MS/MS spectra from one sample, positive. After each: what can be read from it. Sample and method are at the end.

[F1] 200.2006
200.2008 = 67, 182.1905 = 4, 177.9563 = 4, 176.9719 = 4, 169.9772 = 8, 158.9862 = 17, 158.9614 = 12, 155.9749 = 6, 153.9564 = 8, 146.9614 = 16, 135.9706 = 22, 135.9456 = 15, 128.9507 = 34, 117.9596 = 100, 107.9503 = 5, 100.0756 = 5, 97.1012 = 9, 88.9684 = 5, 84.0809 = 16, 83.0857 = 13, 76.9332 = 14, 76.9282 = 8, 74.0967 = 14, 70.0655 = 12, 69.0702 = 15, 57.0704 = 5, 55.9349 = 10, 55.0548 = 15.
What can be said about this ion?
Tentative composition C12H26NO+. Some main peaks are unassigned, so the spectrum may be mixed. Retention time: 7.1 min.

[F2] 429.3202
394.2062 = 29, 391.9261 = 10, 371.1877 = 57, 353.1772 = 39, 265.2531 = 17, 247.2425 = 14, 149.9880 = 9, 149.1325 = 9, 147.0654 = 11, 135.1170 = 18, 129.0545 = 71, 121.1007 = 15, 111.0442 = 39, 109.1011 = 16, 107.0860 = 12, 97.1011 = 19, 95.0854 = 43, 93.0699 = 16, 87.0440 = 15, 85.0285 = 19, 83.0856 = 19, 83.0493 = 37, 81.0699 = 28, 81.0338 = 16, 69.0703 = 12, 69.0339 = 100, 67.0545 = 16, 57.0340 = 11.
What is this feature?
Tentatively Sorbitan monooleate, CCCCCCCCC=CCCCCCCCC(=O)OCC(O)C1OCC(O)C1O or a related isomer (C24H44O6, [M+H]+). Likely class: Fatty Acyls. Retention time: 7.1 min.
Annotated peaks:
265.2531 C18H33O+ loss of C6H12O5
247.2425 C18H31+ loss of C6H14O6
149.1325 C11H17+
147.0654 C6H11O4+
135.1170 C10H15+
129.0545 C6H9O3+
121.1007 C9H13+
111.0442 C6H7O2+
109.1011 C8H13+
107.0860 C8H11+
97.1011 C7H13+
95.0854 C7H11+
93.0699 C7H9+
87.0440 C4H7O2+
85.0285 C4H5O2+
83.0856 C6H11+
83.0493 C5H7O+
81.0699 C6H9+
81.0338 C5H5O+
69.0703 C5H9+
69.0339 C4H5O+
67.0545 C5H7+
57.0340 C3H5O+
Possible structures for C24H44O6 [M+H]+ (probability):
Sorbitan monooleate, CCCCCCCCC=CCCCCCCCC(=O)OCC(O)C1OCC(O)C1O 0.47
CCCCCCCCC=CCCCCCCCC(=O)OC(CO)C1OCC(O)C1O 0.05
other 0.48

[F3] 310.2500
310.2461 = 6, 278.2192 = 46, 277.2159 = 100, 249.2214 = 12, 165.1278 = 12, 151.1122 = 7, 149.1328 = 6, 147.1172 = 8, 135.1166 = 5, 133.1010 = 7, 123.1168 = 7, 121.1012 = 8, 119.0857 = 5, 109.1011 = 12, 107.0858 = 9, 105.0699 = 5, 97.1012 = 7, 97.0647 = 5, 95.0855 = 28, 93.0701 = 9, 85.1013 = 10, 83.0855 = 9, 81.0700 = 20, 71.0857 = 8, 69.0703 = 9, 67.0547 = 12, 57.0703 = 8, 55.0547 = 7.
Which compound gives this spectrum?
Low-mass fragments fit 165.1278 C11H17O+, 151.1122 C10H15O+, 149.1328 C11H17+, 147.1172 C11H15+, 135.1166 C10H15+, 133.1010 C10H13+, 123.1168 C9H15+, 121.1012 C9H13+, 119.0857 C9H11+, 109.1011 C8H13+, 107.0858 C8H11+, 97.1012 C7H13+, 95.0855 C7H11+, 93.0701 C7H9+, 85.1013 C6H13+, 83.0855 C6H11+, 81.0700 C6H9+, 71.0857 C5H11+, 69.0703 C5H9+, 67.0547 C5H7+, 57.0703 C4H9+, 55.0547 C4H7+. Formula: undetermined. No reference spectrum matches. Retention time: 7.0 min.

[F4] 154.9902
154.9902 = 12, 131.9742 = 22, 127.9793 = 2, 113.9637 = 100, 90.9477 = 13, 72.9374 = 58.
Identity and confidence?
Reads as inorganic or metal-containing ion. Retention time: 7.0 min.

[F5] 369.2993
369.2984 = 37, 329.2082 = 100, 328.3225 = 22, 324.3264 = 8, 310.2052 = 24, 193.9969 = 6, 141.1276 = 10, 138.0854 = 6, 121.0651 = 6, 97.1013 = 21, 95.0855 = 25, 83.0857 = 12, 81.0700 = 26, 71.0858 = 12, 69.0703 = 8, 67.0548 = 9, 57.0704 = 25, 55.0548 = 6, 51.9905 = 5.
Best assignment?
The ion is C22H41O4+. A better scan would help confirm this. Retention time: 7.1 min.

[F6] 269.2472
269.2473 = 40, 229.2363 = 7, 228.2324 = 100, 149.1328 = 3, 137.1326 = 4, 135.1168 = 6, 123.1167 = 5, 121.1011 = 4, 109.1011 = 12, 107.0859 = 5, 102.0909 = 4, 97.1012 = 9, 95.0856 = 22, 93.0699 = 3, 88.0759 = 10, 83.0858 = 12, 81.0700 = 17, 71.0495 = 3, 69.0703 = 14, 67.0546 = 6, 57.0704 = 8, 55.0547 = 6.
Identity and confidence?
The ion is C17H33O2+. Retention time: 7.1 min.

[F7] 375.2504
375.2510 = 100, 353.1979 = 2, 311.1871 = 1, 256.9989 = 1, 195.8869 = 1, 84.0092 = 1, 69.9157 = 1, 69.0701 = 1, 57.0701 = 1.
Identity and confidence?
Tentative composition C21H36NaO4+. A better scan would help confirm this. Retention time: 7.0 min.

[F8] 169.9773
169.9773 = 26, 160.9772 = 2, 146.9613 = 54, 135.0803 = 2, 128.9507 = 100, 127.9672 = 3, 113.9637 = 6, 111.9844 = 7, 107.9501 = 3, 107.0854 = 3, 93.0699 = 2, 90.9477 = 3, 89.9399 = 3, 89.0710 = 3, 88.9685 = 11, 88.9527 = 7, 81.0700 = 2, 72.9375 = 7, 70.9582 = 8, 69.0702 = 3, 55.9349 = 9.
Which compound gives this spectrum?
Reads as inorganic or metal-containing ion. Retention time: 7.1 min.

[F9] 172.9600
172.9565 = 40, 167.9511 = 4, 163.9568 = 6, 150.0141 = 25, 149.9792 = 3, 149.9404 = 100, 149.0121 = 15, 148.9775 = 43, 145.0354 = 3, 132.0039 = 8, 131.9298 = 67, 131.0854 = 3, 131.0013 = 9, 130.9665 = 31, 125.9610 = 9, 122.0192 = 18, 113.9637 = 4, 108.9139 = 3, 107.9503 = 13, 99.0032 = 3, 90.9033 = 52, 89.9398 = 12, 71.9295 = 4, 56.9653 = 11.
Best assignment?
Reads as inorganic or metal-containing ion. Retention time: 7.0 min.

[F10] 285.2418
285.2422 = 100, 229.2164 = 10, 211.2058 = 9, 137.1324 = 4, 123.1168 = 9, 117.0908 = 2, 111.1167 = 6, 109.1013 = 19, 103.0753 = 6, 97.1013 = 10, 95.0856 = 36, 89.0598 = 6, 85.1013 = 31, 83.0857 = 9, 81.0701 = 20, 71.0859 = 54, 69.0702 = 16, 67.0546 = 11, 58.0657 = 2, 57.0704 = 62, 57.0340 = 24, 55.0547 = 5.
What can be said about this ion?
Tentative composition C17H33O3+. A better scan would help confirm this. Retention time: 7.0 min.
Annotated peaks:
285.2422 C17H33O3+ (precursor)
229.2164 C14H29O2+ loss of C3H4O
211.2058 C14H27O+ loss of C3H6O2
137.1324 C10H17+ loss of C7H16O3
123.1168 C9H15+ loss of C8H18O3
111.1167 C8H15+ loss of C9H18O3
109.1013 C8H13+ loss of C9H20O3
103.0753 C5H11O2+ loss of C12H22O
97.1013 C7H13+ loss of C10H20O3
95.0856 C7H11+ loss of C10H22O3
85.1013 C6H13+
83.0857 C6H11+
81.0701 C6H9+
71.0859 C5H11+
69.0702 C5H9+
67.0546 C5H7+
57.0704 C4H9+
57.0340 C3H5O+
55.0547 C4H7+

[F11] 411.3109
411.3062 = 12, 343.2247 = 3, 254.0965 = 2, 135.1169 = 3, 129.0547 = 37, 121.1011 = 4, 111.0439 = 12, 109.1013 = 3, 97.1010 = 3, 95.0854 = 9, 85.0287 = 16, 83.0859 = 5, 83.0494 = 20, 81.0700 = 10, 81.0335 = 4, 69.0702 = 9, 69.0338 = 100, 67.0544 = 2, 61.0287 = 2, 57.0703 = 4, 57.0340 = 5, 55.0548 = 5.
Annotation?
Tentatively Sorbitan monooleate, CCCCCCCCC=CCCCCCCCC(=O)OCC(O)C1OCC(O)C1O or a related isomer (C24H44O6, [M+H-H2O]+). Retention time: 7.1 min.
Annotated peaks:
411.3062 C24H43O5+ (precursor)
129.0547 C6H9O3+
121.1011 C9H13+
111.0439 C6H7O2+
95.0854 C7H11+
85.0287 C4H5O2+
83.0859 C6H11+
83.0494 C5H7O+
81.0700 C6H9+
69.0702 C5H9+
69.0338 C4H5O+
57.0340 C3H5O+
55.0548 C4H7+
Possible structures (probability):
Sorbitan monooleate, CCCCCCCCC=CCCCCCCCC(=O)OCC(O)C1OCC(O)C1O as [M+H-H2O]+ 0.42
CCCCCCCCC=CCCCCCCCC(=O)OC1COC2C(O)COC12 as [M+H]+ 0.22
CCCCCCCCC=CCCCCCCCC(=O)OC(CO)C1OCC(O)C1O as [M+H-H2O]+ 0.05
other 0.31

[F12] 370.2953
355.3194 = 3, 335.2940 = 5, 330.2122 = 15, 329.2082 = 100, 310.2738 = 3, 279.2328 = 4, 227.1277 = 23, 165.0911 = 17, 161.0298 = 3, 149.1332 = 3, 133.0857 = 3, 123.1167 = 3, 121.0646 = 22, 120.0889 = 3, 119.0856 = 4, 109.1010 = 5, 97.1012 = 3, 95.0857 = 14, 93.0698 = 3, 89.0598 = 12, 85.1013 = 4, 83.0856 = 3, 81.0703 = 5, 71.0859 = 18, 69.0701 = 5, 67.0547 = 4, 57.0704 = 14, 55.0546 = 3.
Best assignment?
C21H40NO4+; most likely C21H36O4 as [M+NH4]+. No structure assigned. Retention time: 7.0 min.
Annotated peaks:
279.2328 C18H31O2+ loss of C3H9NO2
227.1277 C12H19O4+ loss of C9H21N
165.0911 C10H13O2+
121.0646 C8H9O+
109.1010 C8H13+
95.0857 C7H11+
85.1013 C6H13+
81.0703 C6H9+
71.0859 C5H11+
69.0701 C5H9+
57.0704 C4H9+

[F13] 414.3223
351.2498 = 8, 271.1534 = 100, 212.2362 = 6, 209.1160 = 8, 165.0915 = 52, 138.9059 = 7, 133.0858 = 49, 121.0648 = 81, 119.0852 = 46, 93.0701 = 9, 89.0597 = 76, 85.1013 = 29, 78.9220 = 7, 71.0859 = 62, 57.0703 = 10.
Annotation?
Tentatively nonoxynol 4, CCCCCCCCCc1ccc(OCCOCCOCCOCCO)cc1 or a related isomer (C23H40O5, [M+NH4]+). Retention time: 7.0 min.
Annotated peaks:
271.1534 C14H23O5+ loss of C9H21N
165.0915 C10H13O2+
121.0648 C8H9O+
119.0852 C9H11+
93.0701 C7H9+
85.1013 C6H13+
71.0859 C5H11+
57.0703 C4H9+
Possible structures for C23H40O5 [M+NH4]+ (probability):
CCCCCCC(C)(C)c1ccc(OCCOCCOCCOCCO)cc1 0.30
nonoxynol 4, CCCCCCCCCc1ccc(OCCOCCOCCOCCO)cc1 0.19
other 0.51

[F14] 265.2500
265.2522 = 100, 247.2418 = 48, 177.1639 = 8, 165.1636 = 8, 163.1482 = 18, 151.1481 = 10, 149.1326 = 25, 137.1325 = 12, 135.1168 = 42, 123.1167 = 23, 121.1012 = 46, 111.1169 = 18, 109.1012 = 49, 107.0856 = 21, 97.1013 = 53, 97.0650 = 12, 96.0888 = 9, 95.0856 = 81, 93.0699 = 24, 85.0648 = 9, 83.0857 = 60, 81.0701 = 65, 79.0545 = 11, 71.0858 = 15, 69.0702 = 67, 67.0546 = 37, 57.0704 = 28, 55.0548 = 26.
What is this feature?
Low-mass fragments fit 71.0858 C5H11+, 57.0704 C4H9+, 55.0548 C4H7+. Ranked ion formulas (unconfirmed): C16H34NaO+ (86% of fragment height). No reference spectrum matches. Retention time: 7.1 min.

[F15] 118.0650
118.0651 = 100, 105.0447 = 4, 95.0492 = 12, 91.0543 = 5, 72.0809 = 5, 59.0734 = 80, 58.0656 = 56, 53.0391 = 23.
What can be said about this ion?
The ion is C8H8N+. Retention time: 7.1 min.

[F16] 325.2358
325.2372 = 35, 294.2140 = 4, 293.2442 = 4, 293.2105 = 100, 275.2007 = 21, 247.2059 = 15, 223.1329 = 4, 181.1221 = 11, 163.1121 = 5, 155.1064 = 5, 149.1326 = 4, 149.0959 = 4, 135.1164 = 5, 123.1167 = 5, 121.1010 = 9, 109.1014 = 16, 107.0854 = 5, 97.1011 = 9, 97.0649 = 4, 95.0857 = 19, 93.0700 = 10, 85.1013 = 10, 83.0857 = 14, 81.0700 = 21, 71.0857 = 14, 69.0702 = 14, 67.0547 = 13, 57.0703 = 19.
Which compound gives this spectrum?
C19H33O4+; most likely C19H32O4 as [M+H]+. No structure assigned. Retention time: 7.0 min.
Annotated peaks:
325.2372 C19H33O4+ (precursor)
293.2105 C18H29O3+ loss of CH4O
275.2007 C18H27O2+ loss of CH6O2
247.2059 C17H27O+ loss of C2H6O3
223.1329 C13H19O3+ loss of C6H14O
181.1221 C11H17O2+ loss of C8H16O2
163.1121 C11H15O+ loss of C8H18O3
155.1064 C9H15O2+ loss of C10H18O2
149.1326 C11H17+ loss of C8H16O4
135.1164 C10H15+ loss of C9H18O4
123.1167 C9H15+
121.1010 C9H13+
109.1014 C8H13+
107.0854 C8H11+
97.1011 C7H13+
95.0857 C7H11+
93.0700 C7H9+
85.1013 C6H13+
83.0857 C6H11+
81.0700 C6H9+
71.0857 C5H11+
69.0702 C5H9+
67.0547 C5H7+
57.0703 C4H9+

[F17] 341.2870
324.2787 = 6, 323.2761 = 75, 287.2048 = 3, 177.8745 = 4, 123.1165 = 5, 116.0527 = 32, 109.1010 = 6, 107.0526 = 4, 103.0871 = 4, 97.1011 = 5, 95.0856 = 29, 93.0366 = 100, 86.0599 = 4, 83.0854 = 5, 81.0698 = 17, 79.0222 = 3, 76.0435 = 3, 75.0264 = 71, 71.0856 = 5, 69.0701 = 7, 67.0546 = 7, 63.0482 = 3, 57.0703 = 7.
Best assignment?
Neutral losses: H2O to 323.2761. Low-mass fragments fit 109.1010 C8H13+, 97.1011 C7H13+, 95.0856 C7H11+, 81.0698 C6H9+, 71.0856 C5H11+, 69.0701 C5H9+, 67.0546 C5H7+, 57.0703 C4H9+. Ranked ion formulas (unconfirmed): C21H41OS+ (78% of fragment height). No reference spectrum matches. Retention time: 7.1 min.

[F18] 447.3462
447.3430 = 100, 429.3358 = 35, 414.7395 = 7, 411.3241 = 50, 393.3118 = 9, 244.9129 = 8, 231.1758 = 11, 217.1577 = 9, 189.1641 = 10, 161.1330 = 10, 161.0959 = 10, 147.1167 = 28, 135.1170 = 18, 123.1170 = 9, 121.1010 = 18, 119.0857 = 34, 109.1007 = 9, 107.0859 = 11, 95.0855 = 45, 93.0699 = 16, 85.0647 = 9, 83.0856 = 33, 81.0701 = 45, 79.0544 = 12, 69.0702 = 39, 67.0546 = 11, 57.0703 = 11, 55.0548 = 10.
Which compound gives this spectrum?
Neutral losses: H2O to 429.3358, 2 H2O to 411.3241. Low-mass fragments fit 161.1330 C12H17+, 147.1167 C11H15+, 135.1170 C10H15+, 123.1170 C9H15+, 121.1010 C9H13+, 119.0857 C9H11+, 109.1007 C8H13+, 107.0859 C8H11+, 95.0855 C7H11+, 93.0699 C7H9+, 85.0647 C5H9O+, 83.0856 C6H11+, 81.0701 C6H9+, 79.0544 C6H7+, 69.0702 C5H9+, 67.0546 C5H7+, 57.0703 C4H9+, 55.0548 C4H7+. Formula: undetermined. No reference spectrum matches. Retention time: 7.1 min.

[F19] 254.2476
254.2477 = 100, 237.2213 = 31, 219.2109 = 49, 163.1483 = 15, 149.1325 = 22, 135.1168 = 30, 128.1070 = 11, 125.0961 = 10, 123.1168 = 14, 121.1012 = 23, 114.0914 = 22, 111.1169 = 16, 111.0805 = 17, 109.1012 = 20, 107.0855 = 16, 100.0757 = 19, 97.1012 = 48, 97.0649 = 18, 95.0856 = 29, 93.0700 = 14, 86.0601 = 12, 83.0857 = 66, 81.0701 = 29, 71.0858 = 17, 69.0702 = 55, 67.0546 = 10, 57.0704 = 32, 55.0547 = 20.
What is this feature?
C16H32NO+; most likely C16H31NO as [M+H]+. No structure assigned. Likely class: Fatty Acyls. Retention time: 7.1 min.
Annotated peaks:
254.2477 C16H32NO+ (precursor)
237.2213 C16H29O+ loss of NH3
219.2109 C16H27+ loss of H2O + NH3
135.1168 C10H15+ loss of C6H17NO
128.1070 C7H14NO+ loss of C9H18
125.0961 C8H13O+ loss of C8H19N
123.1168 C9H15+ loss of C7H17NO
121.1012 C9H13+ loss of C7H19NO
114.0914 C6H12NO+ loss of C10H20
111.1169 C8H15+ loss of C8H17NO
111.0805 C7H11O+ loss of C9H21N
109.1012 C8H13+ loss of C8H19NO
107.0855 C8H11+ loss of C8H21NO
100.0757 C5H10NO+ loss of C11H22
97.1012 C7H13+ loss of C9H19NO
97.0649 C6H9O+ loss of C10H23N
95.0856 C7H11+ loss of C9H21NO
93.0700 C7H9+ loss of C9H23NO
86.0601 C4H8NO+ loss of C12H24
83.0857 C6H11+ loss of C10H21NO
81.0701 C6H9+ loss of C10H23NO
71.0858 C5H11+ loss of C11H21NO
69.0702 C5H9+ loss of C11H23NO
67.0546 C5H7+ loss of C11H25NO
57.0704 C4H9+ loss of C12H23NO
55.0547 C4H7+ loss of C12H25NO

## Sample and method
Sample origin: Mus musculus
Acquired on: Q Exactive
Method: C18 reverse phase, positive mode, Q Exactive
Extract: methanol-water (4:1)
Material: serum
Treatment: sleep deprivation
Strain: C57BL/6N
Project: ONR Primary - plasma
Tags: sleep, GNPS, plasma, metabolomics
Repository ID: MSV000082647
